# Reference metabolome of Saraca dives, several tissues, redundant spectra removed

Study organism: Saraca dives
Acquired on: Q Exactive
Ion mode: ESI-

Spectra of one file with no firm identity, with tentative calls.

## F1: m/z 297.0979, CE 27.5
96.9601 999
221.0819 350 C12H13O4-
237.0766 338 C12H13O5-
265.0717 311 C13H13O6-
219.0662 268 C12H11O4-
193.0870 233 C11H13O3-
297.0982 228 C14H17O7- precursor
165.0921 206 C10H13O2-
162.0322 188 C9H6O3-•
177.0921 127 C11H13O2-
150.0320 121 C8H6O3-•
139.0765 118 C8H11O2-
253.1083 110 C13H17O5-
151.0766 94 C9H11O2-
179.0713 92 C10H11O3-
191.0711 85 C11H11O3-
167.0713 80 C9H11O3-
247.0607 61 C13H11O5-
149.0972 59 C10H13O-
239.0926 57 C12H15O5-
95.0139 56 C5H3O2-
175.0763 54 C11H11O2-
59.0138 51 C2H3O2-
163.0767 51 C10H11O2-
203.0722 50 C12H11O3-
97.0295 47 C5H5O2-
147.0818 46 C10H11O-
151.0402 44 C8H7O3-
71.0136 43 C3H3O2-
108.0216 42
101.0243 39
190.0634 34
99.0088 33
235.0974 33
123.0817 32
177.0555 31
Ion formula C14H17O7-; adduct and structure open. (p = 1.00)

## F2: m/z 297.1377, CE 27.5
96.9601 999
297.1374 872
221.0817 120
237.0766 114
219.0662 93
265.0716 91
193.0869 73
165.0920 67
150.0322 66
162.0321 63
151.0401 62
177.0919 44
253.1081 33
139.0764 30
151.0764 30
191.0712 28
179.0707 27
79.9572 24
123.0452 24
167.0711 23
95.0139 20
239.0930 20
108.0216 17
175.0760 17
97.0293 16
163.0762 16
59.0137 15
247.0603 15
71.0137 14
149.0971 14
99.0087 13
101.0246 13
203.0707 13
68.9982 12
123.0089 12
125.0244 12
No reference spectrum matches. Candidate ion formulas, none certain: C12H25O6S- 0.66. The first would be C12H26O6S as [M-H]-. If C12H25O6S-: fragments: 193.0869 C11H13O3-, 177.0919 C11H13O2-, 165.0920 C10H13O2-, 151.0401 C8H7O3-, 96.9601 HO4S-.

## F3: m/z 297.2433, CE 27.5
297.2433 999 C18H33O3- precursor
183.0121 143
279.2328 124 C18H31O2-
155.1078 117 C9H15O2-
59.0138 29 C2H3O2-
141.1286 17 C9H17O-
184.0185 15
295.2279 14
216.0102 10
280.2366 10
139.1123 8 C9H15O-
71.0138 7 C3H3O2-
171.1030 7 C9H15O3-
197.0276 7
156.1112 6
170.0048 6
261.2216 6
59.0163 5
83.0502 5
Tentatively FA 18:1+1O, CCCCCCCCC1OC1CCCCCCCC(=O)O (C18H34O3, [M-H]-). (p = 0.63).
Chance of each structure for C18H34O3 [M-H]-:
- FA 18:1+1O, CCCCCCCCC1OC1CCCCCCCC(=O)O (0.63)
- 8-(4-heptyloxetan-2-yl)octanoic acid, CCCCCCCC1CC(CCCCCCCC(=O)O)O1 (0.08)
- not listed (0.29)

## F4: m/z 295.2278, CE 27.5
295.2276 999 C18H31O3- precursor
195.1389 202 C12H19O2-
277.2170 180 C18H29O2-
59.0137 28 C2H3O2-
113.0973 23 C7H13O-
179.1434 15 C12H19O-
278.2209 14
196.1420 11
57.0343 8
177.1283 7
71.0135 5
A weak lead: FA 18:2;O, C18H32O3, [M-H]-. (p = 0.54)

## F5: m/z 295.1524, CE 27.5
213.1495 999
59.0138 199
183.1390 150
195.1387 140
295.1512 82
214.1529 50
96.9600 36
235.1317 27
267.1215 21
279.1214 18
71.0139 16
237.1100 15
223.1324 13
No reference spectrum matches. Candidate ion formulas, none certain: C14H22F3O3- 0.24. Fragments with one fitting formula: 59.0138 C2H3O2-.

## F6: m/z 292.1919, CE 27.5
156.1394 999 C9H18NO-
221.1547 76 C14H21O2-
236.1053 55
200.1295 54 C10H18NO3-
157.1431 46
220.1468 38
59.0138 22
248.2095 16
166.1321 15
58.0297 14
71.0138 13
274.1883 11
Likely Nonivamide, CCCCCCCCC(=O)NCc1ccc(O)c(OC)c1 (C17H27NO3, [M-H]-). Likely class: Phenols. (p = 0.74).
Chance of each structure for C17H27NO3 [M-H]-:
- Nonivamide, CCCCCCCCC(=O)NCc1ccc(O)c(OC)c1 (0.74)
- Nordihydrocapsaicin, COc1cc(CNC(=O)CCCCCC(C)C)ccc1O (0.16)
- not listed (0.10)

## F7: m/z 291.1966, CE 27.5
291.1965 999 C18H27O3- precursor
111.0816 141 C7H11O-
195.1391 83 C12H19O2-
59.0138 33 C2H3O2-
273.1863 30 C18H25O2-
247.2069 29 C17H27O-
177.1287 27 C12H17O-
179.1077 25 C11H15O2-
167.1076 20 C10H15O2-
57.0344 19 C3H5O-
95.0501 17 C6H7O-
83.0501 14 C5H7O-
71.0501 13 C4H7O-
137.0971 9 C9H13O-
113.0968 7 C7H13O-
149.0967 7 C10H13O-
203.1437 7 C14H19O-
231.1215 7
97.0657 6 C6H9O-
109.0656 6 C7H9O-
121.1021 6 C9H13-
96.9604 5
112.0847 5
123.0815 5
135.1174 5
Ion C18H27O3-, likely [M-H]- of C18H28O3; structure open. (p = 0.99)

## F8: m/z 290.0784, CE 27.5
161.0356 999 C8H5N2O2-
162.0392 38
131.0377 28
290.0768 24 C13H12N3O5- precursor
Best ion formula, uncertain: C13H12N3O5-. (p = 0.67)
